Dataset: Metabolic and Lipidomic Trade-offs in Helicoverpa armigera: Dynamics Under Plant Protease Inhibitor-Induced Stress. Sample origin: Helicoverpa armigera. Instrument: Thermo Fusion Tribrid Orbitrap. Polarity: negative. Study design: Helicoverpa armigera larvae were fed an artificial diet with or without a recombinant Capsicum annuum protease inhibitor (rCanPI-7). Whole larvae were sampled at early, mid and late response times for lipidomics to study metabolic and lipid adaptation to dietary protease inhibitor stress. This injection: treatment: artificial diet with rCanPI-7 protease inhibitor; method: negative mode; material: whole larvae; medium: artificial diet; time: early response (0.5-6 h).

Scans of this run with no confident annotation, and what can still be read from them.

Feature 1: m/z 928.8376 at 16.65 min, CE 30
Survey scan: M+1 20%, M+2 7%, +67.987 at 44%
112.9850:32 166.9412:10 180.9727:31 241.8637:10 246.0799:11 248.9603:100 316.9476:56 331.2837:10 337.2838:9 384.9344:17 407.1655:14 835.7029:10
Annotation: Probably not a sample metabolite as such: salt cluster ion, C14H10O24F6Na11-.

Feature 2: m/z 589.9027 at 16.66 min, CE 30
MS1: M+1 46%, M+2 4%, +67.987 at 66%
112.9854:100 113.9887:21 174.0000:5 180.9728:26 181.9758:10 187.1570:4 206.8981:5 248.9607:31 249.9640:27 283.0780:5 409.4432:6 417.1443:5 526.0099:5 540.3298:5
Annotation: Reads as inorganic or metal-containing ion.

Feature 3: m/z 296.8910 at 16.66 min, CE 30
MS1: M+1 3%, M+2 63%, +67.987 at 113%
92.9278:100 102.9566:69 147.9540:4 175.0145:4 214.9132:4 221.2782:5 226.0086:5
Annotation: Probably not a sample metabolite as such: salt cluster ion, C3H3O6Cl2Na4-.
